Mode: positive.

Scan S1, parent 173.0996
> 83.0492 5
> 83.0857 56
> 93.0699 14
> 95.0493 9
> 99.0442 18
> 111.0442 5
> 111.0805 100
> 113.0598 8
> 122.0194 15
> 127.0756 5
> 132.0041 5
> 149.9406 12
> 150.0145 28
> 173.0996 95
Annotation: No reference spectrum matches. Formula: undetermined. Fragments with one fitting formula: 111.0805 C7H11O+, 83.0857 C6H11+. tR 1.2 min.

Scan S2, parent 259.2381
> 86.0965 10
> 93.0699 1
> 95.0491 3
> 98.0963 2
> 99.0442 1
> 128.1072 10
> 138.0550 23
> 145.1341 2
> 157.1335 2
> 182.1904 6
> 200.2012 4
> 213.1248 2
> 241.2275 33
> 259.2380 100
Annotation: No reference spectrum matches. Formula: undetermined. Fragments with one fitting formula: 157.1335 C8H17N2O+, 145.1341 C7H17N2O+, 128.1072 C7H14NO+, 98.0963 C6H12N+, 86.0965 C5H12N+. Often a marker: 86.0965 (leucine or isoleucine immonium); isomers are possible. tR 1.9 min.

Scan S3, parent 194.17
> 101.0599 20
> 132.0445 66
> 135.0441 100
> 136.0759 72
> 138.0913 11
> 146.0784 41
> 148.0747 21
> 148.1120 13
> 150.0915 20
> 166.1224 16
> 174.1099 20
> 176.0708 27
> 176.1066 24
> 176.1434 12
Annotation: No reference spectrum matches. Formula: undetermined. tR 3.6 min.

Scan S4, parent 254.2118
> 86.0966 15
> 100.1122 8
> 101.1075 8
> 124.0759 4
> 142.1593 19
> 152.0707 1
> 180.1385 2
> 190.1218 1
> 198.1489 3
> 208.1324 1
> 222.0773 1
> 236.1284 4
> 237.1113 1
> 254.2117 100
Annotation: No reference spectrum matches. Formula: undetermined. Fragments with one fitting formula: 142.1593 C9H20N+, 124.0759 C7H10NO+, 100.1122 C6H14N+, 86.0966 C5H12N+. Often a marker: 86.0966 (leucine or isoleucine immonium); isomers are possible. tR 4.8 min.

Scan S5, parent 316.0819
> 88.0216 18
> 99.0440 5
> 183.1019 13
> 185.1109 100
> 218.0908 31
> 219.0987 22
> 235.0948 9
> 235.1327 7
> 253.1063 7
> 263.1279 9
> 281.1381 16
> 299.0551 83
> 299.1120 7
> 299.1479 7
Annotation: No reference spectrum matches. Formula: undetermined. Fragments with one fitting formula: 99.0440 C5H7O2+. tR 5.2 min.

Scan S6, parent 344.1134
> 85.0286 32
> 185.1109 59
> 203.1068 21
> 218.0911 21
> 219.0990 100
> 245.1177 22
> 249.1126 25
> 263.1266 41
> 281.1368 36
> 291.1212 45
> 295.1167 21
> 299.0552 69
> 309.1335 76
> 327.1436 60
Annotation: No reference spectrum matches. Formula: undetermined. Fragments with one fitting formula: 85.0286 C4H5O2+. tR 5.2 min.

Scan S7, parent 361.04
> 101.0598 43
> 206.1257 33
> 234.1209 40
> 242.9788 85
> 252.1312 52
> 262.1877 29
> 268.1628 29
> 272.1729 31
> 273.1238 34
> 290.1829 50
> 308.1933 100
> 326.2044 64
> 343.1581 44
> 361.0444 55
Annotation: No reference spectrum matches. Formula: undetermined. Fragments with one fitting formula: 101.0598 C5H9O2+. tR 5.4 min.

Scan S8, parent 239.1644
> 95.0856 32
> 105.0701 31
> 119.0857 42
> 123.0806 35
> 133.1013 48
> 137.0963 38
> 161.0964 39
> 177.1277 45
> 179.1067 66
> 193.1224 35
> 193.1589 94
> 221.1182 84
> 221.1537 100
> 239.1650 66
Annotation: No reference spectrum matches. Formula: undetermined. Fragments with one fitting formula: 137.0963 C9H13O+, 133.1013 C10H13+, 123.0806 C8H11O+, 119.0857 C9H11+, 105.0701 C8H9+, 95.0856 C7H11+. tR 5.8 min.

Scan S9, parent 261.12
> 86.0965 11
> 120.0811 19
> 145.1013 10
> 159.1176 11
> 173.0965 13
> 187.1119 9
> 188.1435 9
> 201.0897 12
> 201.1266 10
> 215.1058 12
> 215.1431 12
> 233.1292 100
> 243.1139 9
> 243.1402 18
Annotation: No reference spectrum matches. Formula: undetermined. Fragments with one fitting formula: 120.0811 C8H10N+, 86.0965 C5H12N+. Often a marker: 120.0811 (phenylalanine immonium); isomers are possible. tR 6.0 min.

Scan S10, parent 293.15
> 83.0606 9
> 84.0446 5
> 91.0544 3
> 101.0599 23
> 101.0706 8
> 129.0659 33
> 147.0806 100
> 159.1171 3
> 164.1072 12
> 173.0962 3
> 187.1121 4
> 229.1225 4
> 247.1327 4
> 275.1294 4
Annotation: Possibly a dimer of the ion at 147.0806. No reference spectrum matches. Formula: undetermined. Fragments with one fitting formula: 164.1072 C10H14NO+, 129.0659 C5H9N2O2+, 101.0706 C4H9N2O+, 101.0599 C5H9O2+, 83.0606 C4H7N2+. tR 6.1 min.

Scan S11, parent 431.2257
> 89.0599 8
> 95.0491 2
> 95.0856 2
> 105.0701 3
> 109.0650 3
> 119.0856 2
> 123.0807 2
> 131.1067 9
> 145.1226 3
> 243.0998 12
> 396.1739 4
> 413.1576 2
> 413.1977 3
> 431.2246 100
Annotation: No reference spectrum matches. Formula: undetermined. Fragments with one fitting formula: 145.1226 C8H17O2+, 131.1067 C7H15O2+, 123.0807 C8H11O+, 119.0856 C9H11+, 109.0650 C7H9O+, 105.0701 C8H9+, 95.0856 C7H11+, 95.0491 C6H7O+, 89.0599 C4H9O2+. Often a marker: 89.0599 (polyethylene glycol unit); isomers are possible. tR 6.4 min.

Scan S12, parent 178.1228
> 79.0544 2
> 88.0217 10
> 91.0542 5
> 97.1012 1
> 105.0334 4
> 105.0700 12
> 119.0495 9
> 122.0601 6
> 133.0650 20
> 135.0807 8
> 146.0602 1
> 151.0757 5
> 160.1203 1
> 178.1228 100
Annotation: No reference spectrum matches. Formula: undetermined. Fragments with one fitting formula: 135.0807 C9H11O+, 122.0601 C7H8NO+, 105.0700 C8H9+, 97.1012 C7H13+, 91.0542 C7H7+, 79.0544 C6H7+. Often a marker: 91.0542 (benzyl or tropylium); isomers are possible. tR 7.3 min.

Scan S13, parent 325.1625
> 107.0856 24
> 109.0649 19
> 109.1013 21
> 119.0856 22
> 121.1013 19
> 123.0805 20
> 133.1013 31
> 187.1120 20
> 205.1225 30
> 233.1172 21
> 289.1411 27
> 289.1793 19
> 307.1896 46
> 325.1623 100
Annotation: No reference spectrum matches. Formula: undetermined. Fragments with one fitting formula: 133.1013 C10H13+, 123.0805 C8H11O+, 121.1013 C9H13+, 119.0856 C9H11+, 109.1013 C8H13+, 109.0649 C7H9O+, 107.0856 C8H11+. tR 8.6 min.

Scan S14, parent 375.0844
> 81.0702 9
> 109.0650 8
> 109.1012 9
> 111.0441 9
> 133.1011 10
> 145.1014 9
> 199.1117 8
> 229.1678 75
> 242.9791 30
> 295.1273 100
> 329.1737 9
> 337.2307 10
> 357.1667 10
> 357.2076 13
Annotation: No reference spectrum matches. Formula: undetermined. Fragments with one fitting formula: 145.1014 C11H13+, 133.1011 C10H13+, 111.0441 C6H7O2+, 109.1012 C8H13+, 109.0650 C7H9O+, 81.0702 C6H9+. tR 8.7 min.

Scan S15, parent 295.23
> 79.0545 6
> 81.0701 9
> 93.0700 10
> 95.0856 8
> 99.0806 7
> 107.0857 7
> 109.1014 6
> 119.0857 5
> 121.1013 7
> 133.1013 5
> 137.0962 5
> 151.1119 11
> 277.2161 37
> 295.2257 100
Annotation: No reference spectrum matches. Formula: undetermined. Fragments with one fitting formula: 95.0856 C7H11+, 93.0700 C7H9+, 81.0701 C6H9+, 79.0545 C6H7+. tR 8.7 min.

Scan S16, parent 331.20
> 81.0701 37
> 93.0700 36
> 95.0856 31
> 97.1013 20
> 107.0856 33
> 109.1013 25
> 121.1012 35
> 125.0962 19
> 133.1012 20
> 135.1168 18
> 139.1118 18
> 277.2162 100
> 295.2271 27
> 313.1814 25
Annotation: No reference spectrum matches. Formula: undetermined. Fragments with one fitting formula: 139.1118 C9H15O+, 135.1168 C10H15+, 133.1012 C10H13+, 125.0962 C8H13O+, 121.1012 C9H13+, 109.1013 C8H13+, 107.0856 C8H11+, 97.1013 C7H13+, 95.0856 C7H11+, 93.0700 C7H9+, 81.0701 C6H9+. tR 8.8 min.

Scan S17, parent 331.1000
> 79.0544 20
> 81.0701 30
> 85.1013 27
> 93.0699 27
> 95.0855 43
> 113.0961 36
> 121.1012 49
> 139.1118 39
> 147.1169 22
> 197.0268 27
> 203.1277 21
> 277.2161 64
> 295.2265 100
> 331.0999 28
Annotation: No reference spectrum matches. Formula: undetermined. Fragments with one fitting formula: 147.1169 C11H15+, 121.1012 C9H13+, 113.0961 C7H13O+, 95.0855 C7H11+, 93.0699 C7H9+, 85.1013 C6H13+, 81.0701 C6H9+, 79.0544 C6H7+. tR 9.0 min.

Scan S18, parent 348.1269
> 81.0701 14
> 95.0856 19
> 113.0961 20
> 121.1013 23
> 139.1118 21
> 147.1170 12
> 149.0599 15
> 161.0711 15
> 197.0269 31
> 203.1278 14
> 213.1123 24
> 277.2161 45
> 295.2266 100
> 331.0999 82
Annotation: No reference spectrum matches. Formula: undetermined. Fragments with one fitting formula: 147.1170 C11H15+, 139.1118 C9H15O+, 121.1013 C9H13+, 113.0961 C7H13O+, 95.0856 C7H11+, 81.0701 C6H9+. tR 9.0 min.

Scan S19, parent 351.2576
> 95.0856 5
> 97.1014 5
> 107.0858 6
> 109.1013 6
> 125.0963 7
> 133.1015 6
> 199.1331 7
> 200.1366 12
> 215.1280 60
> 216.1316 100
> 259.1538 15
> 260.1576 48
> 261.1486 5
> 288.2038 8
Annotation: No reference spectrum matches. Formula: undetermined. Fragments with one fitting formula: 133.1015 C10H13+, 125.0963 C8H13O+, 109.1013 C8H13+, 107.0858 C8H11+, 97.1014 C7H13+, 95.0856 C7H11+. tR 9.4 min.

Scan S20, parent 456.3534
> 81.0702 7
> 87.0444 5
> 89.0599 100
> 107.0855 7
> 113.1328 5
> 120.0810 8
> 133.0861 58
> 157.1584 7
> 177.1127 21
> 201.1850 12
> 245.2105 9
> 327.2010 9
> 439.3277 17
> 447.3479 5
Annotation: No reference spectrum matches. Formula: undetermined. Fragments with one fitting formula: 157.1584 C10H21O+, 133.0861 C6H13O3+, 120.0810 C8H10N+, 107.0855 C8H11+, 89.0599 C4H9O2+, 87.0444 C4H7O2+, 81.0702 C6H9+. Often a marker: 133.0861 (polyethylene glycol unit), 89.0599 (polyethylene glycol unit); isomers are possible. tR 9.6 min.

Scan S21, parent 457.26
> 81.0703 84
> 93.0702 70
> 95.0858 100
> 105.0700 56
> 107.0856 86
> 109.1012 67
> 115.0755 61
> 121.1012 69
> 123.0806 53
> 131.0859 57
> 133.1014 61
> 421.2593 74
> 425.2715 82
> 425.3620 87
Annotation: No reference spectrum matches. Formula: undetermined. Fragments with one fitting formula: 133.1014 C10H13+, 131.0859 C10H11+, 123.0806 C8H11O+, 121.1012 C9H13+, 115.0755 C6H11O2+, 109.1012 C8H13+, 107.0856 C8H11+, 105.0700 C8H9+, 95.0858 C7H11+, 93.0702 C7H9+, 81.0703 C6H9+. tR 10.3 min.

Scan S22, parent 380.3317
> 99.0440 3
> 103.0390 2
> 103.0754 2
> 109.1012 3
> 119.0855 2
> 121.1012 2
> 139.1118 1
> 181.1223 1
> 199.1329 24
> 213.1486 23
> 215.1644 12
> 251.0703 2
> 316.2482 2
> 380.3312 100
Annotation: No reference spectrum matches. Formula: undetermined. Fragments with one fitting formula: 121.1012 C9H13+, 119.0855 C9H11+, 109.1012 C8H13+, 103.0754 C5H11O2+, 103.0390 C4H7O3+, 99.0440 C5H7O2+. tR 10.4 min.

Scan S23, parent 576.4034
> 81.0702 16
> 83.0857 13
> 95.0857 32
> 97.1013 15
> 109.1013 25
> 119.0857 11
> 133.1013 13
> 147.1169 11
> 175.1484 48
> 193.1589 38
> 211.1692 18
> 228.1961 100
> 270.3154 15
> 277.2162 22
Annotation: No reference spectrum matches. Formula: undetermined. Fragments with one fitting formula: 147.1169 C11H15+, 133.1013 C10H13+, 119.0857 C9H11+, 109.1013 C8H13+, 97.1013 C7H13+, 95.0857 C7H11+, 83.0857 C6H11+, 81.0702 C6H9+. tR 10.8 min.

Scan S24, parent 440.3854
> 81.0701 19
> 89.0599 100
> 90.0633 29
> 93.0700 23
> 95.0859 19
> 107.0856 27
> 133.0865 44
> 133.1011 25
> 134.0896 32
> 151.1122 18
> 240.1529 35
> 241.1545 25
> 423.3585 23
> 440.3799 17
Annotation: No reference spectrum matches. Formula: undetermined. Fragments with one fitting formula: 151.1122 C10H15O+, 133.1011 C10H13+, 133.0865 C6H13O3+, 107.0856 C8H11+, 95.0859 C7H11+, 93.0700 C7H9+, 89.0599 C4H9O2+, 81.0701 C6H9+. Often a marker: 133.0865 (polyethylene glycol unit), 89.0599 (polyethylene glycol unit); isomers are possible. tR 11.1 min.

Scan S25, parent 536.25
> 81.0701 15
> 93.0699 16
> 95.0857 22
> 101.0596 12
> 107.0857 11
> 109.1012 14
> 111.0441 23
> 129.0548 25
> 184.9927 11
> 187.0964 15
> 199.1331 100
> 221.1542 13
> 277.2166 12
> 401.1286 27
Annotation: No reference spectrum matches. Formula: undetermined. Fragments with one fitting formula: 129.0548 C6H9O3+, 111.0441 C6H7O2+, 109.1012 C8H13+, 107.0857 C8H11+, 101.0596 C5H9O2+, 95.0857 C7H11+, 93.0699 C7H9+, 81.0701 C6H9+. tR 11.3 min.

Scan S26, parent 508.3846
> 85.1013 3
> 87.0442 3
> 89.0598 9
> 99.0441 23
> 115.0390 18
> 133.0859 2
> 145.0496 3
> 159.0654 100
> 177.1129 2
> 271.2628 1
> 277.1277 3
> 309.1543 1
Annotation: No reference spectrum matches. Formula: undetermined. Fragments with one fitting formula: 159.0654 C7H11O4+, 115.0390 C5H7O3+, 99.0441 C5H7O2+, 89.0598 C4H9O2+. tR 11.4 min.

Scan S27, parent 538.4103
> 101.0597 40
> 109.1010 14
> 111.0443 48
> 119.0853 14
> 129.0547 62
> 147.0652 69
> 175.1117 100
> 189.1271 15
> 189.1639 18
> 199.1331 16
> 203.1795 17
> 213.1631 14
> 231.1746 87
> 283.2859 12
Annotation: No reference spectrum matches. Formula: undetermined. Fragments with one fitting formula: 147.0652 C6H11O4+, 129.0547 C6H9O3+, 119.0853 C9H11+, 111.0443 C6H7O2+, 109.1010 C8H13+, 101.0597 C5H9O2+. tR 11.5 min.

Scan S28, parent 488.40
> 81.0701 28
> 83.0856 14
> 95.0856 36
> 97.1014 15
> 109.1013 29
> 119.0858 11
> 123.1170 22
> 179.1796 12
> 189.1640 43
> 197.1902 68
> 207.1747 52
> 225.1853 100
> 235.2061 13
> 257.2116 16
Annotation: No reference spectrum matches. Formula: undetermined. Fragments with one fitting formula: 123.1170 C9H15+, 119.0858 C9H11+, 109.1013 C8H13+, 97.1014 C7H13+, 95.0856 C7H11+, 83.0856 C6H11+, 81.0701 C6H9+. tR 11.9 min.

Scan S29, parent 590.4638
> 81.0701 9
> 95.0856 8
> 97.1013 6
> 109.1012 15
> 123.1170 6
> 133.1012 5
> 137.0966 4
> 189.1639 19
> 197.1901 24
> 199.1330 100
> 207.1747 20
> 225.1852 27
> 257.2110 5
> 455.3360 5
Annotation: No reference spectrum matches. Formula: undetermined. Fragments with one fitting formula: 133.1012 C10H13+, 123.1170 C9H15+, 109.1012 C8H13+, 97.1013 C7H13+, 95.0856 C7H11+, 81.0701 C6H9+. tR 11.9 min.

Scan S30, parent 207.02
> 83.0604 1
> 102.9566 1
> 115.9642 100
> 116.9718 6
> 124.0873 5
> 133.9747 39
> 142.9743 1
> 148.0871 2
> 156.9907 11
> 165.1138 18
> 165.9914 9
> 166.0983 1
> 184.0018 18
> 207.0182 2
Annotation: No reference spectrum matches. Formula: undetermined. tR 12.1 min.

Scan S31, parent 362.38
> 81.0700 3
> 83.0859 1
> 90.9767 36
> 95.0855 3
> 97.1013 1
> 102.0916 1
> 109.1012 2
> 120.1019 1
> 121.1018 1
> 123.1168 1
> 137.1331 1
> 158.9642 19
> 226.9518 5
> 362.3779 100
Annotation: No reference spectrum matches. Formula: undetermined. Fragments with one fitting formula: 109.1012 C8H13+, 95.0855 C7H11+, 81.0700 C6H9+. tR 13.0 min.

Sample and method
Source given for the study: environmental samples
Acquired on: Q Exactive
Study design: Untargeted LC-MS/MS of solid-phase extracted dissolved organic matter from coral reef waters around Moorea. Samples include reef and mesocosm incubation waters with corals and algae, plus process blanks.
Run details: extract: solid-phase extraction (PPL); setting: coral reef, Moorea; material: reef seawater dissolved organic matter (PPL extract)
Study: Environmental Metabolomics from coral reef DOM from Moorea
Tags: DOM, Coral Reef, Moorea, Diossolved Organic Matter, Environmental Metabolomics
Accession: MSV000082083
